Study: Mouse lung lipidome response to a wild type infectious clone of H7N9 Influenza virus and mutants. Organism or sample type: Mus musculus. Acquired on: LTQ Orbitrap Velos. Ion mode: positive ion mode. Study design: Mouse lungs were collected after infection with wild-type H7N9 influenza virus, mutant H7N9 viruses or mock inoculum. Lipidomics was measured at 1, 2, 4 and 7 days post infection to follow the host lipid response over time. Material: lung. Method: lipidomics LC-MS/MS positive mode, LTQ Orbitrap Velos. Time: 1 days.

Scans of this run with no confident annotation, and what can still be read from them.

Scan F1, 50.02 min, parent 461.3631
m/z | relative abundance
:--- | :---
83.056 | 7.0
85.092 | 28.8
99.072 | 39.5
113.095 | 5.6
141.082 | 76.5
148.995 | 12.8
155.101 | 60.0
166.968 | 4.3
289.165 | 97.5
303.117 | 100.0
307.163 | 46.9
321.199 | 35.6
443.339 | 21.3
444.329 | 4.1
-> Tentative composition C29H49O4+. This scan alone may not settle the call. Much of the strong signal is not assigned to this ion.

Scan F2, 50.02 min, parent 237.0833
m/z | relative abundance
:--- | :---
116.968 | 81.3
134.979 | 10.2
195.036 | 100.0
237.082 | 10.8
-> Reads as calcium adduct ion (CaC8H21O3S+).

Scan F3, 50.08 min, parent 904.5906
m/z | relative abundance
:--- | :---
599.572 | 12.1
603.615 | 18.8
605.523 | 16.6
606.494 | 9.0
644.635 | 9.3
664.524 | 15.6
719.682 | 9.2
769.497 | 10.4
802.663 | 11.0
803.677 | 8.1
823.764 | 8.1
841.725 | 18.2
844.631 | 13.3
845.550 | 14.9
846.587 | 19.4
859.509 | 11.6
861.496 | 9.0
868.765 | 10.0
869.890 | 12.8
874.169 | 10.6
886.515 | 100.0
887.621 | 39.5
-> Tentative composition C47H87NO13P+. Much of the strong signal is not assigned to this ion.

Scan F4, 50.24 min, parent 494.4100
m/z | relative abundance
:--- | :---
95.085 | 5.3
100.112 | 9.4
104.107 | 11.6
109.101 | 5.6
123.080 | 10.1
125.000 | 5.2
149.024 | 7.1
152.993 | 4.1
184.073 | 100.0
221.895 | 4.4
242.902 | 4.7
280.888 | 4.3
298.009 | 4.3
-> Low-mass fragments fit 109.101 C8H13+, 104.107 C5H14NO+, 100.112 C6H14N+, 95.085 C7H11+. Formula: undetermined. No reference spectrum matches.

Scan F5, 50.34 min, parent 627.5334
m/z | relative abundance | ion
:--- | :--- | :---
91.054 | 67.8 | C7H7+
93.070 | 36.8 | C7H9+
95.086 | 100.0 | C7H11+
97.101 | 22.5 | C7H13+
105.070 | 60.7 | C8H9+
107.085 | 25.9 | C8H11+
109.101 | 57.3 | C8H13+
117.070 | 19.1 | C9H9+
119.086 | 61.8 | C9H11+
121.101 | 24.0 | C9H13+
123.117 | 25.6 | C9H15+
131.085 | 23.5 | C10H11+
133.101 | 45.8 | C10H13+
145.101 | 12.1 | C11H13+
147.117 | 18.9 | C11H15+
161.132 | 13.2 | C12H17+
171.117 | 11.9 | C13H15+
203.179 | 20.7 | C15H23+
237.079 | 56.0 | 
238.080 | 32.3 | 
341.305 | 87.4 | C21H41O3+
395.314 | 11.3 | C24H43O4+
-> Tentative composition C41H71O4+.

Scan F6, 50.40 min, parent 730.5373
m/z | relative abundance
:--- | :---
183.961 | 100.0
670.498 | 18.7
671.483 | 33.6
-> Tentative composition C40H77NO8P+. This scan alone may not settle the call. Much of the strong signal is not assigned to this ion.

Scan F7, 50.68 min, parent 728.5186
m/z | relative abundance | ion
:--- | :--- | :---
146.982 | 100.0 | C2H5NaO4P+
523.472 | 49.9 | 
545.454 | 58.6 | 
669.446 | 19.1 | C35H67NaO8P+ (C3H9N lost)
728.520 | 6.9 | precursor
-> C38H76NNaO8P+; most likely C38H76NO8P as [M+Na]+. No structure assigned. Class: Glycerophospholipids.

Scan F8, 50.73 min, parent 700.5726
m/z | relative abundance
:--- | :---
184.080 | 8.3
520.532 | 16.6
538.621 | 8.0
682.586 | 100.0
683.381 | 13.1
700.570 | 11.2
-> Tentative composition C40H78NO8+. This scan alone may not settle the call. Much of the strong signal is not assigned to this ion.

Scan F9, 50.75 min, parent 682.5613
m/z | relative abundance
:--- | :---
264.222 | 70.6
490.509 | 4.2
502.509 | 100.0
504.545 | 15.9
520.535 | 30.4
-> The ion is C40H76NO7+. This scan alone may not settle the call.

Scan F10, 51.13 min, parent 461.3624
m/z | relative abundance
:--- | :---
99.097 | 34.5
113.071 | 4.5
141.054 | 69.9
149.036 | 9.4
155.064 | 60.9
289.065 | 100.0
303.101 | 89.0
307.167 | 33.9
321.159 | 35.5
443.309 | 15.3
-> Tentative composition C29H49O4+. This scan alone may not settle the call. Much of the strong signal is not assigned to this ion.

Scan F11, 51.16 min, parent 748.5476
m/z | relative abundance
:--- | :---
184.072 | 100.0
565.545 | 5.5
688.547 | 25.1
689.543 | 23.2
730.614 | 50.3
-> Tentative composition C40H79NO9P+.

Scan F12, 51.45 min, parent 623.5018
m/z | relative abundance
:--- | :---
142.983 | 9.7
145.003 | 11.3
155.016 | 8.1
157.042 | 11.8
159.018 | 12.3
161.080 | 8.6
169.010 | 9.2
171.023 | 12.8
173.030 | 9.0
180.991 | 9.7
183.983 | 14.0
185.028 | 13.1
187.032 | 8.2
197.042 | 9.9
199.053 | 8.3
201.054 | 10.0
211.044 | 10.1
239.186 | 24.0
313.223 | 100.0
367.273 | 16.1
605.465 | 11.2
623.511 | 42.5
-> The ion is C41H67O4+. This scan alone may not settle the call. Much of the strong signal is not assigned to this ion.

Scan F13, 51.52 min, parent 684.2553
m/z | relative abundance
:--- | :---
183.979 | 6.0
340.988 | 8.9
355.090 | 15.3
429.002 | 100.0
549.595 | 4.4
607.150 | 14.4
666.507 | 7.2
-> Reads as siloxane background ion. This scan alone may not settle the call.

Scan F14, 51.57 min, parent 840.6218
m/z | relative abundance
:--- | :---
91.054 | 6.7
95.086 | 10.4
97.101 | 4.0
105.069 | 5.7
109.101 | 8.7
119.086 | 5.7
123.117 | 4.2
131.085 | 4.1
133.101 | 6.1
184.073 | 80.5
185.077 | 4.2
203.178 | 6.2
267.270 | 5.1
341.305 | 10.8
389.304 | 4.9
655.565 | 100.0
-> Low-mass fragments fit 133.101 C10H13+, 119.086 C9H11+, 109.101 C8H13+, 105.069 C8H9+, 95.086 C7H11+, 91.054 C7H7+. Formula: undetermined. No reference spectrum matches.

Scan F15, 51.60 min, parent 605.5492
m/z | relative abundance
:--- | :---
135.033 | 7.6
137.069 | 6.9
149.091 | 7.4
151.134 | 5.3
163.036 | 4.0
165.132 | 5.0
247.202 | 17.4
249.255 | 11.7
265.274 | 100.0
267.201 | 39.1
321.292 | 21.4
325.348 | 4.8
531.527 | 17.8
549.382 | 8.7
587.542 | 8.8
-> The ion is C39H73O4+. This scan alone may not settle the call.

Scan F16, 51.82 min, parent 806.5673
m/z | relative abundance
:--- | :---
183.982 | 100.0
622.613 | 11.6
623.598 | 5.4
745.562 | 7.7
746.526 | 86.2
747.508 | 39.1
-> Tentative composition C46H81NO8P+. This scan alone may not settle the call. Much of the strong signal is not assigned to this ion.

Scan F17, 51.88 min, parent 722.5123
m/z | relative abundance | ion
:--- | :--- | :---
184.120 | 5.1 | 
359.280 | 31.4 | 
362.282 | 6.5 | C19H41NO3P+
364.249 | 100.0 | C21H34NO4+
364.976 | 6.1 | 
704.565 | 19.3 | 
-> The ion is C41H73NO7P+. Class: Glycerophospholipids. This scan alone may not settle the call.

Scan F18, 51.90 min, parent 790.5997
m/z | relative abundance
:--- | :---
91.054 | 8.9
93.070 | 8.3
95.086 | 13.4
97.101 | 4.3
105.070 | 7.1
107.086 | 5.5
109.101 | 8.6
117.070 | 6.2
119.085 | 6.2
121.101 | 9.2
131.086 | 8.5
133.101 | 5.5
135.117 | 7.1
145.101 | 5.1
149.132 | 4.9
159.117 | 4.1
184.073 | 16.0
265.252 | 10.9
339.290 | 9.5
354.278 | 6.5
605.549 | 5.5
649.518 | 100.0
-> Low-mass fragments fit 145.101 C11H13+, 135.117 C10H15+, 133.101 C10H13+, 131.086 C10H11+, 121.101 C9H13+, 119.085 C9H11+, 117.070 C9H9+, 109.101 C8H13+, 107.086 C8H11+, 105.070 C8H9+, 95.086 C7H11+, 93.070 C7H9+, 91.054 C7H7+. Formula: undetermined. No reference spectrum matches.

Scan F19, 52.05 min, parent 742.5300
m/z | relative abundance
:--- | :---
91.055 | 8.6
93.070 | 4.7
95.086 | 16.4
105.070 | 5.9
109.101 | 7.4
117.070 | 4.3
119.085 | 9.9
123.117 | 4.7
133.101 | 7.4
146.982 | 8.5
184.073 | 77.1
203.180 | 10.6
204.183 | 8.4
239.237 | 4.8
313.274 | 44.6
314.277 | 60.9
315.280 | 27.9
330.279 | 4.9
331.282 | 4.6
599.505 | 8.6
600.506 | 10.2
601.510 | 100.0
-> Tentative composition C41H75NO8P+. The selected precursor is its M+2 isotope peak.

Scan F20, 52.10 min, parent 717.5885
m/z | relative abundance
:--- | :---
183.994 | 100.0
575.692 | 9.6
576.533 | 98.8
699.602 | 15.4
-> Tentative composition C40H82N2O6P+.

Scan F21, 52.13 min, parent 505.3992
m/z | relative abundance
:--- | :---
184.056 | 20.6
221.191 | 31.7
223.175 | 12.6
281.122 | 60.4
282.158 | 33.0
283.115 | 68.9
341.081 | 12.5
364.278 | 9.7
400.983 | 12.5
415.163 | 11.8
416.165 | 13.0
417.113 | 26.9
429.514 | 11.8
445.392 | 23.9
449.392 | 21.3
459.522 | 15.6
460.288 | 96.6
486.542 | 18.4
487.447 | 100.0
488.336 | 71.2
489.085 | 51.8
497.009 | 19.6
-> Reads as siloxane background ion. This scan alone may not settle the call.

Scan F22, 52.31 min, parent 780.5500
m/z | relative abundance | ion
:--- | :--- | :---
146.982 | 100.0 | C2H5NaO4P+
184.073 | 18.2 | 
465.238 | 5.2 | C23H39NaO6P+
575.504 | 43.5 | 
597.485 | 70.4 | 
721.479 | 11.5 | C39H71NaO8P+ (C3H9N lost)
-> C42H80NNaO8P+; most likely C42H80NO8P as [M+Na]+. No structure assigned. Class: Glycerophospholipids.
